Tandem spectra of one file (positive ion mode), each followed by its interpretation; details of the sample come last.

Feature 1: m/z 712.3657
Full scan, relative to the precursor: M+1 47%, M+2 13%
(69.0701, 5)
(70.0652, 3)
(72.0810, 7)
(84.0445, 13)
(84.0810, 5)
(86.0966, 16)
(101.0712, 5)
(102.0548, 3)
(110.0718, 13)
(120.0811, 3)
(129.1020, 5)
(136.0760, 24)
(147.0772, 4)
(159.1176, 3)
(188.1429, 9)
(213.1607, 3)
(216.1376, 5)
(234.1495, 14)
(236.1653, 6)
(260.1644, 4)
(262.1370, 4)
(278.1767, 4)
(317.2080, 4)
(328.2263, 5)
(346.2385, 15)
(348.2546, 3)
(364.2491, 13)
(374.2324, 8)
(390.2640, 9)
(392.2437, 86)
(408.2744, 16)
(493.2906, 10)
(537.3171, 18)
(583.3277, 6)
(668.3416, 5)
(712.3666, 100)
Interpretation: Fragments with one fitting formula: 136.0760 C8H10NO+, 129.1020 C6H13N2O+, 110.0718 C5H8N3+, 101.0712 C4H9N2O+, 86.0966 C5H12N+, 84.0810 C5H10N+, 84.0445 C4H6NO+, 72.0810 C4H10N+, 69.0701 C5H9+. It comes off at 440 s. Energy setting: 32.

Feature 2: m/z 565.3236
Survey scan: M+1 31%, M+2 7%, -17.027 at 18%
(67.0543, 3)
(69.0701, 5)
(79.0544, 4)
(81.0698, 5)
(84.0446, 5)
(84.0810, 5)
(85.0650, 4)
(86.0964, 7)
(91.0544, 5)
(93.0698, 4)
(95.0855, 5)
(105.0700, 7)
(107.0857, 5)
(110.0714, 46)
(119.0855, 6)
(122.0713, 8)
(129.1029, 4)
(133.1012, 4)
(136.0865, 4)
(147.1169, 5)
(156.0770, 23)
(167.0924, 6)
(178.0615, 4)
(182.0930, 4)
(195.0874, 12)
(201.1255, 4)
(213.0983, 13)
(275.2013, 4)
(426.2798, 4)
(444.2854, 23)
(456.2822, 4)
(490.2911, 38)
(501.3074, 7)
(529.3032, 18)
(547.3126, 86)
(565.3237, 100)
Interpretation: Tentative composition C28H45N4O8+. Confidence 0.63. It comes off at 440 s. Energy setting: 32.
Peak formulas, by exact mass: 69.0701: C5H9+; 79.0544: C6H7+; 81.0698: C6H9+; 84.0446: C4H6NO+; 84.0810: C5H10N+; 85.0650: C5H9O+; 86.0964: C5H12N+; 91.0544: C7H7+; 93.0698: C7H9+; 95.0855: C7H11+; 105.0700: C8H9+; 107.0857: C8H11+; 110.0714: C5H8N3+; 119.0855: C9H11+; 122.0713: C6H8N3+; 129.1029: C6H13N2O+; 133.1012: C10H13+; 136.0865: C7H10N3+; 147.1169: C11H15+; 156.0770: C6H10N3O2+; 178.0615: C8H8N3O2+; 182.0930: C8H12N3O2+; 213.0983: C8H13N4O3+; 275.2013: C18H27O2+; 426.2798: C18H40N3O8+ loss of C10H5N; 444.2854: C25H38N3O4+ loss of C3H7NO4; 490.2911: C26H40N3O6+ loss of C2H5NO2; 501.3074: C27H41N4O5+ loss of CH2O2 + H2O; 529.3032: C28H41N4O6+ loss of 2 H2O; 547.3126: C28H43N4O7+ loss of H2O; 565.3237: precursor

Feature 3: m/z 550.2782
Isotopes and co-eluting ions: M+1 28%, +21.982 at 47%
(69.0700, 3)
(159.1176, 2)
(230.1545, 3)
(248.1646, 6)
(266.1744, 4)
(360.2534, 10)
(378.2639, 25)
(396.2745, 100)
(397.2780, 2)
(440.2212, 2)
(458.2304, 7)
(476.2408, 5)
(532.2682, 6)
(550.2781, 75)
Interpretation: Ranked ion formulas (unconfirmed): C25H45NO10P+ (94% of fragment height). If right, neutral C25H44NO10P, [M+H]+. Assuming C25H45NO10P+: assigned ions: 532.2682 C25H43NO9P+, 476.2408 C22H39NO8P+, 458.2304 C22H37NO7P+, 396.2745 C22H38NO5+, 378.2639 C22H36NO4+, 360.2534 C22H34NO3+, 266.1744 C15H24NO3+, 248.1646 C15H22NO2+. It comes off at 441 s. Energy setting: 32.

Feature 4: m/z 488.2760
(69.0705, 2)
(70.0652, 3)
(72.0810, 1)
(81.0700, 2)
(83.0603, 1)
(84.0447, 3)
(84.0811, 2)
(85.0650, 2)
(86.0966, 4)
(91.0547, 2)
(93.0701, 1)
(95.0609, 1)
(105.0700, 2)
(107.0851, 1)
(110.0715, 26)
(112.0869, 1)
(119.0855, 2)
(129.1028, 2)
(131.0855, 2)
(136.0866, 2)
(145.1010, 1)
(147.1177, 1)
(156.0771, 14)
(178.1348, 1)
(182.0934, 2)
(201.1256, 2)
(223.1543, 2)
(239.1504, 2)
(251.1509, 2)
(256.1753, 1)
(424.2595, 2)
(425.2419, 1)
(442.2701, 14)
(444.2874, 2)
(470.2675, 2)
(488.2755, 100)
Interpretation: Tentative composition C26H38N3O6+. Confidence 0.63. The spectrum may be mixed. It comes off at 441 s. Energy setting: 32.
Peak formulas, by exact mass: 69.0705: C5H9+; 70.0652: C4H8N+; 72.0810: C4H10N+; 81.0700: C6H9+; 83.0603: C4H7N2+; 84.0447: C4H6NO+; 84.0811: C5H10N+; 85.0650: C5H9O+; 86.0966: C5H12N+; 91.0547: C7H7+; 93.0701: C7H9+; 95.0609: C5H7N2+; 105.0700: C8H9+; 107.0851: C8H11+; 110.0715: C5H8N3+; 112.0869: C5H10N3+; 119.0855: C9H11+; 129.1028: C6H13N2O+; 131.0855: C10H11+; 136.0866: C7H10N3+; 145.1010: C11H13+; 147.1177: C11H15+; 156.0771: C6H10N3O2+; 178.1348: C10H16N3+; 182.0934: C8H12N3O2+; 223.1543: C10H23O5+; 424.2595: C25H34N3O3+ loss of CH2O2 + H2O; 442.2701: C25H36N3O4+ loss of CH2O2; 444.2874: C25H38N3O4+ loss of CO2; 488.2755: precursor

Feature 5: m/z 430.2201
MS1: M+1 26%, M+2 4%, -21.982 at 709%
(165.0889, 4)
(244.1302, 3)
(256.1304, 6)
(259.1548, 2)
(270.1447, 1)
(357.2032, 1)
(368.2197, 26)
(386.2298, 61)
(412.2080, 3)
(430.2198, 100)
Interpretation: Ion C22H33NNaO6+, likely [M+Na]+ of C22H33NO6; structure open. Confidence 0.76. It comes off at 442 s. Energy setting: 32.
Peak formulas, by exact mass: 165.0889: C8H14NaO2+; 244.1302: C13H19NNaO2+ loss of C9H14O4; 256.1304: C14H19NNaO2+ loss of C8H14O4; 368.2197: C21H31NNaO3+ loss of CH2O3; 386.2298: C21H33NNaO4+ loss of CO2; 430.2198: precursor

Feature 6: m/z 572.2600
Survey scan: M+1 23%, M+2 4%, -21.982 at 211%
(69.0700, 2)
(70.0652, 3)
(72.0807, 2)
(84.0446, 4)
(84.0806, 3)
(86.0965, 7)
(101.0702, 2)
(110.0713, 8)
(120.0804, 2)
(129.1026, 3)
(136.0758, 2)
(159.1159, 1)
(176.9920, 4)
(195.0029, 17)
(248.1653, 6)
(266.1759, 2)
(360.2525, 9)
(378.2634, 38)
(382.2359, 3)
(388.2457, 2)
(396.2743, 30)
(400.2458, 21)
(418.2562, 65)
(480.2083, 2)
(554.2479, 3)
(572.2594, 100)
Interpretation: Fragments with one fitting formula: 110.0713 C5H8N3+, 86.0965 C5H12N+, 84.0446 C4H6NO+. It comes off at 442 s. Energy setting: 32.

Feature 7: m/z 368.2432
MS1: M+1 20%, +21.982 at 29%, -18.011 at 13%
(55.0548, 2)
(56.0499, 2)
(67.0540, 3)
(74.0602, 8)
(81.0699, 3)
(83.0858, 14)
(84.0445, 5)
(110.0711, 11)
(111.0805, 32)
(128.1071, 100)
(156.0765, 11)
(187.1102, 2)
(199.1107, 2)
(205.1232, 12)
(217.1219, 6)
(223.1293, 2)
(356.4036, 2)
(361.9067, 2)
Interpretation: Tentative composition C20H34NO5+. Confidence 0.58. It comes off at 442 s. Energy setting: 32.
Peak formulas, by exact mass: 74.0602: C3H8NO+; 83.0858: C6H11+; 84.0445: C4H6NO+; 111.0805: C7H11O+; 128.1071: C7H14NO+; 205.1232: C13H17O2+ loss of C7H17NO3

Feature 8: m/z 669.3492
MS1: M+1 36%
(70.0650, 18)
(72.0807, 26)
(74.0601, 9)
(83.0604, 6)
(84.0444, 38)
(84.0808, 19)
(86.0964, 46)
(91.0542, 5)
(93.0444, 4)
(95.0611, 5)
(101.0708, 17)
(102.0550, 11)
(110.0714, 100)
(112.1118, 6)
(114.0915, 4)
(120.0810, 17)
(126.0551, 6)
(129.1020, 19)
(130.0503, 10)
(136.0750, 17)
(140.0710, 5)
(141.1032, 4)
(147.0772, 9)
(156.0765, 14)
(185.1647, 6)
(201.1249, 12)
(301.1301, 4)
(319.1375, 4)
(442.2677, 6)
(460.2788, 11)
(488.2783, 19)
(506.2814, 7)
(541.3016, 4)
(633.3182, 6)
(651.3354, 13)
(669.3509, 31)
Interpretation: Ranked ion formulas (unconfirmed): C35H49N4O9+ (88% of fragment height). Fragments with one fitting formula: 156.0765 C6H10N3O2+, 140.0710 C7H10NO2+, 130.0503 C5H8NO3+, 129.1020 C6H13N2O+, 126.0551 C6H8NO2+, 120.0810 C8H10N+, 112.1118 C7H14N+, 110.0714 C5H8N3+, 102.0550 C4H8NO2+, 101.0708 C4H9N2O+, 86.0964 C5H12N+, 84.0808 C5H10N+, 84.0444 C4H6NO+, 83.0604 C4H7N2+, 74.0601 C3H8NO+, 72.0807 C4H10N+, 70.0650 C4H8N+. It comes off at 442 s. Energy setting: 32.

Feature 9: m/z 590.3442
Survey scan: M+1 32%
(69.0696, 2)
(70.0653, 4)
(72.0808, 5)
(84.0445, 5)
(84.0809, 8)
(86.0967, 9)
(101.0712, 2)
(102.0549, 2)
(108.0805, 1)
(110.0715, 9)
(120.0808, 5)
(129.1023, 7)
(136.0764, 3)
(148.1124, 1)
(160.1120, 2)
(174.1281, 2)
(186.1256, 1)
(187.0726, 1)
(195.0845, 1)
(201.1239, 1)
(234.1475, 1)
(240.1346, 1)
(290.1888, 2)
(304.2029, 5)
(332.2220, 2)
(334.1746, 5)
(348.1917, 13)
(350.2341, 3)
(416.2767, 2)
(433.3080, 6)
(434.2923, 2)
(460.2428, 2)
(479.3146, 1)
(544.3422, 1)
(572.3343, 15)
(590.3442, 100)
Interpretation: Ranked ion formulas (unconfirmed): C31H48N3O8+ (97% of fragment height). If right, neutral C31H47N3O8, [M+H]+. Assuming C31H48N3O8+: fragment formulas: 572.3343 C31H46N3O7+, 433.3080 C25H41N2O4+, 416.2767 C20H38N3O6+, 350.2341 C20H32NO4+, 348.1917 C18H26N3O4+, 332.2220 C20H30NO3+, 304.2029 C17H26N3O2+, 240.1346 C11H18N3O3+, 201.1239 C9H17N2O3+, 174.1281 C12H16N+, 160.1120 C11H14N+, 148.1124 C10H14N+, 136.0764 C8H10NO+, 129.1023 C6H13N2O+, 120.0808 C8H10N+, 110.0715 C5H8N3+, 108.0805 C7H10N+, 102.0549 C4H8NO2+, 101.0712 C4H9N2O+, 86.0967 C5H12N+, 84.0809 C5H10N+, 84.0445 C4H6NO+, 72.0808 C4H10N+, 70.0653 C4H8N+, 69.0696 C5H9+. Losses from the precursor: H2O to 572.3343. It comes off at 443 s. Energy setting: 32.

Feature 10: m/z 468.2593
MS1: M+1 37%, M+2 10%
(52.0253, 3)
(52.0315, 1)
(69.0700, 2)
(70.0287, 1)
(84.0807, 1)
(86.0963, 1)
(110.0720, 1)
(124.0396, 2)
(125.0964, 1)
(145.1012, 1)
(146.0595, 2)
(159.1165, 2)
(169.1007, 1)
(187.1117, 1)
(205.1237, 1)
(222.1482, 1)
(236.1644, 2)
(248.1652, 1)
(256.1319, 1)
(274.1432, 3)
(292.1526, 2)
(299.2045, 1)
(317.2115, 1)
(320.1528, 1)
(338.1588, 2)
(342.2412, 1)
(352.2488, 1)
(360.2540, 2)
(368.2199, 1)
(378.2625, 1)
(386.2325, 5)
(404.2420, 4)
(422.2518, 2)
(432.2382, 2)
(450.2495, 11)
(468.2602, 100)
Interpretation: Tentative composition C24H38NO8+. Confidence 0.78. It comes off at 444 s. Energy setting: 32.
Peak formulas, by exact mass: 69.0700: C5H9+; 70.0287: C3H4NO+; 84.0807: C5H10N+; 86.0963: C5H12N+; 124.0396: C6H6NO2+; 125.0964: C8H13O+; 145.1012: C11H13+; 146.0595: C9H8NO+; 159.1165: C12H15+; 169.1007: C13H13+; 187.1117: C13H15O+; 222.1482: C13H20NO2+; 236.1644: C14H22NO2+; 248.1652: C15H22NO2+; 274.1432: C16H20NO3+ loss of C8H18O5; 317.2115: C20H29O3+ loss of C4H9NO5; 352.2488: C20H34NO4+ loss of C4H4O4; 360.2540: C22H34NO3+ loss of C2H4O5; 386.2325: C23H32NO4+ loss of CH6O4; 404.2420: C23H34NO5+ loss of CH2O2 + H2O; 432.2382: C24H34NO6+ loss of 2 H2O; 450.2495: C24H36NO7+ loss of H2O; 468.2602: precursor

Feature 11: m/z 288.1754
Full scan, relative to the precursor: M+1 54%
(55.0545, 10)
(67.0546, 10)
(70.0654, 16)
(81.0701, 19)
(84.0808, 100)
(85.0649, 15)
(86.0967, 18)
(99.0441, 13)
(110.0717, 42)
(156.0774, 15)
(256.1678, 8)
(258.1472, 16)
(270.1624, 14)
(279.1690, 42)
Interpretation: Fragments with one fitting formula: 110.0717 C5H8N3+, 99.0441 C5H7O2+, 86.0967 C5H12N+, 85.0649 C5H9O+, 84.0808 C5H10N+, 81.0701 C6H9+, 70.0654 C4H8N+, 67.0546 C5H7+, 55.0545 C4H7+. It comes off at 444 s. Energy setting: 32.

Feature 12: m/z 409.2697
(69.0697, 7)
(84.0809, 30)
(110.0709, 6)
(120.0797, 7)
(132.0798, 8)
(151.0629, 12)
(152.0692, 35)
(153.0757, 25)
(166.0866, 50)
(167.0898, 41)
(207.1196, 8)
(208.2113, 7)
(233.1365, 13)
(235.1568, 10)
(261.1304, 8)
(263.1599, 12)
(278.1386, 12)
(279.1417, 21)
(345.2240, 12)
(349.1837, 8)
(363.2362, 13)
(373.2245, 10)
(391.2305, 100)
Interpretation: Ion formula C22H37N2O5+; adduct and structure open. This scan alone may not settle the call. The spectrum may be mixed. It comes off at 444 s. Energy setting: 32.

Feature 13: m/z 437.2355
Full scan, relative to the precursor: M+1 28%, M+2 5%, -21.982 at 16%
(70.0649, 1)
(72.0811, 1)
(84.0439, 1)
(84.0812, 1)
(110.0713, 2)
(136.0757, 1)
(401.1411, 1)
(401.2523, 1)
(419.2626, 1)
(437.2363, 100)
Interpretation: Fragments with one fitting formula: 136.0757 C8H10NO+, 110.0713 C5H8N3+, 84.0812 C5H10N+, 84.0439 C4H6NO+, 72.0811 C4H10N+, 70.0649 C4H8N+. It comes off at 445 s. Energy setting: 32.

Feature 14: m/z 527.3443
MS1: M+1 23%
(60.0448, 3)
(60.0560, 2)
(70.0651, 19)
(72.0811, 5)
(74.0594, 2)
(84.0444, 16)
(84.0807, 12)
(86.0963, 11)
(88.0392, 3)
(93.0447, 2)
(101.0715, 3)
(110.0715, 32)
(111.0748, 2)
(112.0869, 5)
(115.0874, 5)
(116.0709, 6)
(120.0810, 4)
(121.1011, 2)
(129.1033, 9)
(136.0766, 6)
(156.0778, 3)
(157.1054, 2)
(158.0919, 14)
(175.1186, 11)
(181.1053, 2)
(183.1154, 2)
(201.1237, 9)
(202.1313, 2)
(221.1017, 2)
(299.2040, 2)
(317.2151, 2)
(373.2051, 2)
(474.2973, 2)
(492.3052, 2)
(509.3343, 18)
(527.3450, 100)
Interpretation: Tentative composition C26H47N4O7+. Confidence 0.56. It comes off at 445 s. Energy setting: 32.
Peak formulas, by exact mass: 60.0448: C2H6NO+; 70.0651: C4H8N+; 72.0811: C4H10N+; 74.0594: C3H8NO+; 84.0444: C4H6NO+; 84.0807: C5H10N+; 86.0963: C5H12N+; 88.0392: C3H6NO2+; 93.0447: C5H5N2+; 101.0715: C4H9N2O+; 110.0715: C5H8N3+; 112.0869: C5H10N3+; 115.0874: C5H11N2O+; 116.0709: C5H10NO2+; 120.0810: C8H10N+; 121.1011: C9H13+; 129.1033: C6H13N2O+; 136.0766: C8H10NO+; 156.0778: C6H10N3O2+; 158.0919: C6H12N3O2+; 175.1186: C6H15N4O2+; 201.1237: C9H17N2O3+; 221.1017: C9H17O6+; 474.2973: C26H40N3O5+ loss of 2 H2O + NH3; 509.3343: C26H45N4O6+ loss of H2O; 527.3450: precursor

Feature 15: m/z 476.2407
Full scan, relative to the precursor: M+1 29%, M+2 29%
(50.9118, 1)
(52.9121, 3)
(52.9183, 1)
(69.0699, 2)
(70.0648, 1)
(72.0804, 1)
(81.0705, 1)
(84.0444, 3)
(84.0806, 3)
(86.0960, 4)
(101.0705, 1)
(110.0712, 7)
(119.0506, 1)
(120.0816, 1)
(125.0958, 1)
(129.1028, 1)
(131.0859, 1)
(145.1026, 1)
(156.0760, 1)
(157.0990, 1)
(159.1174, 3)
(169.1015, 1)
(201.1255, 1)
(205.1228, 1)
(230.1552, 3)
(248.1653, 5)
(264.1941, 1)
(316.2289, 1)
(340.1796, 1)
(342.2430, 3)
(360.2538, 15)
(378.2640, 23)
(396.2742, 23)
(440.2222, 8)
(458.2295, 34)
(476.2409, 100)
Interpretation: Tentative composition C24H39KNO6+. Another ion of the same compound would help confirm this. Confidence 0.66. It comes off at 445 s. Energy setting: 32.
Peak formulas, by exact mass: 69.0699: C5H9+; 70.0648: C4H8N+; 84.0444: C4H6NO+; 84.0806: C5H10N+; 86.0960: C5H12N+; 159.1174: C12H15+; 248.1653: C15H22NO2+; 342.2430: C22H32NO2+ loss of C2H7KO4; 360.2538: C22H34NO3+ loss of C2H5KO3; 378.2640: C22H36NO4+ loss of C2H3KO2; 396.2742: C22H38NO5+ loss of C2HKO; 458.2295: C24H37KNO5+ loss of H2O; 476.2409: precursor

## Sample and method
Sample origin: Homo sapiens
MS platform: Thermo Q Exactive HF-X Orbitrap
Study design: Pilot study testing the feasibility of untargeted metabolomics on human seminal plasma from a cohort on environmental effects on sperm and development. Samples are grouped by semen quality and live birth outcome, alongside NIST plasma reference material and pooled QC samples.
Sample: birth outcome: Not-live birth; clinical group: low semen quality; material: seminal plasma; seminal quality: LSQ; chromatography: Reversed phase; Acquity UPLC HSS T3 C18 (100 x 2.1mm, 1.8um)
Study: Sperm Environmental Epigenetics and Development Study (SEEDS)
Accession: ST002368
